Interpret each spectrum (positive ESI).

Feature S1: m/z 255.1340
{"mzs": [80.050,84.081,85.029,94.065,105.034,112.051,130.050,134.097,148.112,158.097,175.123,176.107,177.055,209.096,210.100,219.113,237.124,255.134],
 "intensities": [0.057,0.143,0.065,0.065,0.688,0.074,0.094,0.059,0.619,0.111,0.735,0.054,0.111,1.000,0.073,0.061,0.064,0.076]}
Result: Likely formula C12H18N2O4 ([M+H]+, ion C12H19N2O4+). Eluted at 0.8 min.
Annotated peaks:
m/z 255.134 precursor
m/z 237.124 C12H17N2O3+
m/z 219.113 C12H15N2O2+
m/z 177.055 C10H9O3+
m/z 176.107 C11H14NO+
m/z 175.123 C11H15N2+
m/z 158.097 C11H12N+
m/z 148.112 C10H14N+
m/z 134.097 C9H12N+
m/z 130.050 C5H8NO3+
m/z 105.034 C7H5O+
m/z 94.065 C6H8N+
m/z 85.029 C4H5O2+
m/z 84.081 C5H10N+
m/z 80.050 C5H6N+
Possible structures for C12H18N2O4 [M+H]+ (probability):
pyrraline, NC(CCCCn1c(C=O)ccc1CO)C(=O)O, p=0.24
not listed, p=0.76

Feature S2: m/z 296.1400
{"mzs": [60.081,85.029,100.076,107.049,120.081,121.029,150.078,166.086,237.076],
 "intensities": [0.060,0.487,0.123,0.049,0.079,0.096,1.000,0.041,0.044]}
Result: Fragments with one fitting formula: 150.078 C6H8N5+, 120.081 C8H10N+, 100.076 C5H10NO+, 85.029 C4H5O2+, 60.081 C3H10N+. Commonly read as 85.029 (the acylcarnitine marker), though other structures fit. Eluted at 0.8 min.

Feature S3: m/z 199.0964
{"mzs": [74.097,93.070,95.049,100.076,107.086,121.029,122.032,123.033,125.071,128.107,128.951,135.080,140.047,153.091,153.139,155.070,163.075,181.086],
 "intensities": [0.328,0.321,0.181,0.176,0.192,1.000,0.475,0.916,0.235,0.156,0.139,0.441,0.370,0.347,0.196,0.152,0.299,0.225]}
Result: Best ion formula, uncertain: C10H15O4+. Eluted at 0.9 min.
Annotated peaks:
m/z 181.086 C10H13O3+
m/z 163.075 C10H11O2+
m/z 155.070 C8H11O3+
m/z 153.091 C9H13O2+
m/z 140.047 C7H8O3+•
m/z 135.080 C9H11O+
m/z 121.029 C7H5O2+
m/z 107.086 C8H11+
m/z 95.049 C6H7O+
m/z 93.070 C7H9+

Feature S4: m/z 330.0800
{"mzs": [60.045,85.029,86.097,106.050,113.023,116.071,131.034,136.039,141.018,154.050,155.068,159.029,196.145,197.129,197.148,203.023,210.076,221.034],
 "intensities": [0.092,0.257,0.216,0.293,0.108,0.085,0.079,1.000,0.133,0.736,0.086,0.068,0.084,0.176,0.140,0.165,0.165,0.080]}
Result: Formula candidates: C11H17NNaO9+, score 0.46. Fragments with one fitting formula: 154.050 C7H8NO3+, 116.071 C5H10NO2+, 113.023 C5H5O3+, 106.050 C3H8NO3+, 86.097 C5H12N+, 85.029 C4H5O2+, 60.045 C2H6NO+. Commonly read as 86.097 (leucine or isoleucine immonium), though other structures fit. Eluted at 0.9 min.

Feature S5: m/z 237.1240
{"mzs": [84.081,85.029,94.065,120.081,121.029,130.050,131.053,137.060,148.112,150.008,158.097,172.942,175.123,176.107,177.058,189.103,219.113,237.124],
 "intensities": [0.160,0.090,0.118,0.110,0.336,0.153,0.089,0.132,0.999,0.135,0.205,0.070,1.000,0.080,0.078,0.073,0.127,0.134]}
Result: Likely formula C12H16N2O3 ([M+H]+, ion C12H17N2O3+). Eluted at 0.9 min.
Annotated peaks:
m/z 237.124 precursor
m/z 219.113 C12H15N2O2+
m/z 189.103 C11H13N2O+
m/z 176.107 C11H14NO+
m/z 175.123 C11H15N2+
m/z 158.097 C11H12N+
m/z 148.112 C10H14N+
m/z 137.060 C8H9O2+
m/z 130.050 C5H8NO3+
m/z 121.029 C7H5O2+
m/z 120.081 C8H10N+
m/z 94.065 C6H8N+
m/z 85.029 C4H5O2+
m/z 84.081 C5H10N+

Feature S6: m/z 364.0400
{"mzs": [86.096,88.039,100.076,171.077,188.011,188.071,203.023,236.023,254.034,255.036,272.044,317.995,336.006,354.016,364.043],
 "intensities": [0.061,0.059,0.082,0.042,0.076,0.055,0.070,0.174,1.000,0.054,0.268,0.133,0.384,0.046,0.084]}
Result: Fragments with one fitting formula: 100.076 C5H10NO+, 88.039 C3H6NO2+, 86.096 C5H12N+. Eluted at 0.9 min.

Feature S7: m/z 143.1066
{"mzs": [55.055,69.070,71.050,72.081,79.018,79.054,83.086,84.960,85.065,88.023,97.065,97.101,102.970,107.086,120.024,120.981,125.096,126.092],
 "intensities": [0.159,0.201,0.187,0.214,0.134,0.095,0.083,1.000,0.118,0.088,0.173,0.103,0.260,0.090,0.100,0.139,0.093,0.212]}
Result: Best ion formula, uncertain: C8H15O2+. Some main peaks are unassigned, so the spectrum may be mixed. Eluted at 0.9 min.

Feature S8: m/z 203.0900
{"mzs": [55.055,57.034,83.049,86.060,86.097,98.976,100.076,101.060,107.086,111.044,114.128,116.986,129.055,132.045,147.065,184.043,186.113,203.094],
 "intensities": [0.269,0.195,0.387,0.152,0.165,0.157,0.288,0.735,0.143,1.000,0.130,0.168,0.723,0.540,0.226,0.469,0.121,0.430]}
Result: Fragments with one fitting formula: 129.055 C6H9O3+, 111.044 C6H7O2+, 101.060 C5H9O2+, 100.076 C5H10NO+, 86.060 C4H8NO+, 83.049 C5H7O+, 57.034 C3H5O+, 55.055 C4H7+. Eluted at 0.8 min.

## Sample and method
Sample origin: Homo sapiens
Acquired on: Q Exactive
Extract: methanol
Method: C18 positive ESI, Q Exactive
Material: urine
Clinical group: healthy
Project: Amerindians UrbanizationGradient
Tags: feces, urine, skin, urban
